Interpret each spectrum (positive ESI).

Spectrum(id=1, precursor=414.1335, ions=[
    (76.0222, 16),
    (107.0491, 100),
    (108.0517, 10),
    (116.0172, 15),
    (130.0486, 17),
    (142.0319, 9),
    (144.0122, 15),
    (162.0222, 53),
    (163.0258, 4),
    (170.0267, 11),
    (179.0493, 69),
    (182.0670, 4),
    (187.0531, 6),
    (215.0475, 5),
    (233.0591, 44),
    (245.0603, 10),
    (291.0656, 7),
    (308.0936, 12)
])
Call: Tentatively S-(4-Hydroxybenzyl)glutathione, NC(CCC(=O)NC(CSCc1ccc(O)cc1)C(=O)NCC(=O)O)C(=O)O or a related isomer (C17H23N3O7S, [M+H]+). Likely class: Carboxylic acids and derivatives. Confidence 0.65. It comes off at 1.6 min.
Possible structures for C17H23N3O7S [M+H]+ (probability): S-(4-Hydroxybenzyl)glutathione, NC(CCC(=O)NC(CSCc1ccc(O)cc1)C(=O)NCC(=O)O)C(=O)O (0.16) | NC(CCC(=O)NC(CSCc1ccccc1O)C(=O)NCC(=O)O)C(=O)O (0.03) | something else (0.81)
Assigned peaks: 76.0222 C2H6NS+ | 107.0491 C7H7O+ | 116.0172 C4H6NOS+ | 142.0319 C6H8NOS+ | 144.0122 C5H6NO2S+ | 162.0222 C5H8NO3S+ | 170.0267 C7H8NO2S+ | 187.0531 C7H11N2O2S+ | 291.0656 C10H15N2O6S+ | 308.0936 C15H18NO4S+

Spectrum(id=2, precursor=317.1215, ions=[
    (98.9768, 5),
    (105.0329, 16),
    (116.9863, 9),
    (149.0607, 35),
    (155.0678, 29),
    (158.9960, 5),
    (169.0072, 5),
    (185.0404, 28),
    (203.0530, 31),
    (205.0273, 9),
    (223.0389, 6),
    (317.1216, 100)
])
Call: Best ion formula, uncertain: C12H22NaO8+. This spectrum alone may not be enough to confirm it. It comes off at 1.6 min.

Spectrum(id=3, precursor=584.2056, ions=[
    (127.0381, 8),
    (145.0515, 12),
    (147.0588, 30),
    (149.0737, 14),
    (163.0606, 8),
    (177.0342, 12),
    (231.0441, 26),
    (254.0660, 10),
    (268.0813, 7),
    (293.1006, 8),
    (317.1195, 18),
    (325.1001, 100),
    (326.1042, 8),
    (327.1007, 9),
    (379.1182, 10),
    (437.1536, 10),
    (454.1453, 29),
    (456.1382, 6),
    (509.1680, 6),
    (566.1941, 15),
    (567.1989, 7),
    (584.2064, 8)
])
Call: Best ion formula, uncertain: C21H38N5O10S2+. Confidence 0.52. It comes off at 1.7 min.
Assigned peaks: 127.0381 C6H7O3+ | 145.0515 C7H5N4+ | 147.0588 C5H11N2OS+ | 149.0737 C5H13N2OS+ | 327.1007 C14H19N2O5S+ | 379.1182 C14H23N2O8S+ | 454.1453 C20H28N3O5S2+ | 566.1941 C21H36N5O9S2+ | 584.2064 C21H38N5O10S2+ (precursor)

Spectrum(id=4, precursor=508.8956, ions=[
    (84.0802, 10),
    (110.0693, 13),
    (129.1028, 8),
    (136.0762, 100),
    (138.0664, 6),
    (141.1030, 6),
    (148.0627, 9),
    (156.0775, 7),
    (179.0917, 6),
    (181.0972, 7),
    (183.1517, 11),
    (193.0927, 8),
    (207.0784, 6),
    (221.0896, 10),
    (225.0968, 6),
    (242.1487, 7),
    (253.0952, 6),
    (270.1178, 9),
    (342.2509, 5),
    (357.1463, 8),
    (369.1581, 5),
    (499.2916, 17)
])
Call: Small ions: 136.0762 C8H10NO+, 129.1028 C6H13N2O+, 84.0802 C5H10N+. No confident formula. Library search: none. It comes off at 2.9 min.

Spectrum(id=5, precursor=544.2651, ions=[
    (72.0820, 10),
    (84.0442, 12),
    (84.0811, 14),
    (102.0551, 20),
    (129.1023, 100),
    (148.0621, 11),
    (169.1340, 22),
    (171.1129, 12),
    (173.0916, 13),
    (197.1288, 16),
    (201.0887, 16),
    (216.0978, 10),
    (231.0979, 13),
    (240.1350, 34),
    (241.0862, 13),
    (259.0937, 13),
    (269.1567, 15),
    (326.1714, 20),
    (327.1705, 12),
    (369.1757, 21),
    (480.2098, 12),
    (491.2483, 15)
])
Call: Small ions: 173.0916 C7H13N2O3+, 171.1129 C8H15N2O2+, 169.1340 C9H17N2O+, 129.1023 C6H13N2O+, 102.0551 C4H8NO2+, 84.0811 C5H10N+, 84.0442 C4H6NO+. No confident formula. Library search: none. It comes off at 3.0 min.

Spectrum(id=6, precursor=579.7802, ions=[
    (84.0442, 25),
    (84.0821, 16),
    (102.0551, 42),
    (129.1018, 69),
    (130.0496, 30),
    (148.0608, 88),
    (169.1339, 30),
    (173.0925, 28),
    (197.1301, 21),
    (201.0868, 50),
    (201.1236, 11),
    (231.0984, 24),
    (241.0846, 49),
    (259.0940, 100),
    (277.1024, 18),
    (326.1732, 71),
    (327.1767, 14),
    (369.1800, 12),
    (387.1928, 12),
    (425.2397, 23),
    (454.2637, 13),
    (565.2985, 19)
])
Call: Small ions: 169.1339 C9H17N2O+, 130.0496 C5H8NO3+, 102.0551 C4H8NO2+, 84.0442 C4H6NO+. No confident formula. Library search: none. It comes off at 3.0 min.

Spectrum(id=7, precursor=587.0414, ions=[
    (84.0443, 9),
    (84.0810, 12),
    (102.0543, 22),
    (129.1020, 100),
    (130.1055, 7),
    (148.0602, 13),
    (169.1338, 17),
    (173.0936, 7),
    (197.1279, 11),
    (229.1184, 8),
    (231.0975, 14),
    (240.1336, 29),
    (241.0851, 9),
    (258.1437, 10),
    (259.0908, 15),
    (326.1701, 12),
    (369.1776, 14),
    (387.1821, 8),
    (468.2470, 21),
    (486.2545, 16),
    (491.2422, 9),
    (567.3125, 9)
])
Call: Small ions: 169.1338 C9H17N2O+, 129.1020 C6H13N2O+, 102.0543 C4H8NO2+, 84.0810 C5H10N+, 84.0443 C4H6NO+. No confident formula. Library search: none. It comes off at 3.3 min.

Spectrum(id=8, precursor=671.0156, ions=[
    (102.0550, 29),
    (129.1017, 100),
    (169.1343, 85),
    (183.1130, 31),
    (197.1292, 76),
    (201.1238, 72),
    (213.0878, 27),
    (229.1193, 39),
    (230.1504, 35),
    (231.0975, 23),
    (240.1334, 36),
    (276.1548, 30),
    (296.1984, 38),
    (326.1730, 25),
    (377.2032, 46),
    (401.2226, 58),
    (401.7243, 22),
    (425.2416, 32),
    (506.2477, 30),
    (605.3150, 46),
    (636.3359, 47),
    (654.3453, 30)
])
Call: Small ions: 169.1343 C9H17N2O+, 102.0550 C4H8NO2+. No confident formula. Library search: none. It comes off at 3.4 min.

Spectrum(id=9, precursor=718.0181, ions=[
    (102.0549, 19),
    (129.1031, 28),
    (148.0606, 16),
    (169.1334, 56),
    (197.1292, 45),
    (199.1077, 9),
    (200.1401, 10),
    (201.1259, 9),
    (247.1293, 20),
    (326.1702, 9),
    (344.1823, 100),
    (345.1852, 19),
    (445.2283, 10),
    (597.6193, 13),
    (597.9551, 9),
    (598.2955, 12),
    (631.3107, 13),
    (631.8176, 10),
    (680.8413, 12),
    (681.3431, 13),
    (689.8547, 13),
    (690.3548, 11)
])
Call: Small ions: 169.1334 C9H17N2O+, 148.0606 C5H10NO4+, 102.0549 C4H8NO2+. No confident formula. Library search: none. It comes off at 3.4 min.

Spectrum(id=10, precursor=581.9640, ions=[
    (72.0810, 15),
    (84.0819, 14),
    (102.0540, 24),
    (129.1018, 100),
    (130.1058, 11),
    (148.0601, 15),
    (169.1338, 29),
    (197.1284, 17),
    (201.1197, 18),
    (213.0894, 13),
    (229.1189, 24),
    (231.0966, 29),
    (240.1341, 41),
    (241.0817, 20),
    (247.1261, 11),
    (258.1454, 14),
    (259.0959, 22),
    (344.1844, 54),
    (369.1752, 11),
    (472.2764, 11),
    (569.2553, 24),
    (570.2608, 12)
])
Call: Small ions: 169.1338 C9H17N2O+, 72.0810 C4H10N+. No confident formula. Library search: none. It comes off at 3.4 min.

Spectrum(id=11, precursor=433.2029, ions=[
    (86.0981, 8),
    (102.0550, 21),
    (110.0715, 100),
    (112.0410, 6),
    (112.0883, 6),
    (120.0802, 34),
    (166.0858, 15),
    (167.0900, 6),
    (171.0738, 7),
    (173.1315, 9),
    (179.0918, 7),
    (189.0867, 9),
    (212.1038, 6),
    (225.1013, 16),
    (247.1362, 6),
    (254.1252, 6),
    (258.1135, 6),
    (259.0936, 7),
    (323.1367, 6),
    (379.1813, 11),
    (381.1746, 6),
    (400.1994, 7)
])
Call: Small ions: 120.0802 C8H10N+, 102.0550 C4H8NO2+. No confident formula. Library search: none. It comes off at 3.4 min.

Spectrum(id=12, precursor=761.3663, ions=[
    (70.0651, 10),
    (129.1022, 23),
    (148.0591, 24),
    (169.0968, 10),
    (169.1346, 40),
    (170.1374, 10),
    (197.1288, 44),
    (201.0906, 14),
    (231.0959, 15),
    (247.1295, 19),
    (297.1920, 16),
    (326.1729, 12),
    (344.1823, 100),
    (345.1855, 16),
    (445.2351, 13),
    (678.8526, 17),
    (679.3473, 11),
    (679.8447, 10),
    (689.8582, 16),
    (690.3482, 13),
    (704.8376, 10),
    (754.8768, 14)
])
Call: Small ions: 129.1022 C6H13N2O+, 70.0651 C4H8N+. No confident formula. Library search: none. It comes off at 3.4 min.

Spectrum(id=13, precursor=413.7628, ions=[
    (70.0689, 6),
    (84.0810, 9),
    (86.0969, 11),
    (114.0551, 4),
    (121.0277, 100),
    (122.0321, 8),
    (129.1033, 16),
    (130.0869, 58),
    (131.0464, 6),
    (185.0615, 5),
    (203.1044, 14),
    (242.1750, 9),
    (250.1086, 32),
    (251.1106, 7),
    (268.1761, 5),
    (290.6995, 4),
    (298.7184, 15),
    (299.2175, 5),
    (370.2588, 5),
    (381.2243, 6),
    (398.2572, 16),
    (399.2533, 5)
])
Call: Small ions: 130.0869 C6H12NO2+, 86.0969 C5H12N+, 84.0810 C5H10N+. No confident formula. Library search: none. It comes off at 3.5 min.

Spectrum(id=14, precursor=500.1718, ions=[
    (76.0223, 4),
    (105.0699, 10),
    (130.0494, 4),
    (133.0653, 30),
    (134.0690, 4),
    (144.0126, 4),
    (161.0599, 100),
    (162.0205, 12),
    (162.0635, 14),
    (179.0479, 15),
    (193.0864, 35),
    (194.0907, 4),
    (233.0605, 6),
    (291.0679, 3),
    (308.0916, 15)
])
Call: Tentatively S-sinapylglutathione, COc1cc(C=CCSCC(NC(=O)CCC(N)C(=O)O)C(=O)NCC(=O)O)cc(OC)c1O or a related isomer (C21H29N3O9S, [M+H]+). Likely class: Carboxylic acids and derivatives. Confidence 0.50. It comes off at 3.6 min.
Possible structures for C21H29N3O9S [M+H]+ (probability): S-sinapylglutathione, COc1cc(C=CCSCC(NC(=O)CCC(N)C(=O)O)C(=O)NCC(=O)O)cc(OC)c1O (0.43) | sinapyl-glutathione, COc1cc(C=CCNC(CCC(=O)NC(CS)C(=O)NCC(=O)O)C(=O)O)cc(OC)c1O (0.06) | something else (0.51)
Assigned peaks: 105.0699 C8H9+ | 130.0494 C5H8NO3+ | 133.0653 C9H9O+ | 161.0599 C10H9O2+ | 179.0479 C5H11N2O3S+ | 193.0864 C11H13O3+

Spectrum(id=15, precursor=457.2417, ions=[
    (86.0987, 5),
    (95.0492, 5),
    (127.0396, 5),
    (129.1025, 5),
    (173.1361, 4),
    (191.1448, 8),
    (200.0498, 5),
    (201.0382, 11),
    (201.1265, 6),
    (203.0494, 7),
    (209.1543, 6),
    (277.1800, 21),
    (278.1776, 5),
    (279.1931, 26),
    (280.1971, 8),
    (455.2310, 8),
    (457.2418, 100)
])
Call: Small ions: 129.1025 C6H13N2O+, 127.0396 C6H7O3+, 95.0492 C6H7O+. No confident formula. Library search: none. It comes off at 3.6 min.

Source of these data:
Source given for the study: food metagenome
MS platform: maXis
Preparation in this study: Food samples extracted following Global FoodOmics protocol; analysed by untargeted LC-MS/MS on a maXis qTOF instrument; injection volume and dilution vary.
Material: Cantelope
Method: dilution 1x
Study: GFOP - subsets - Qemistree
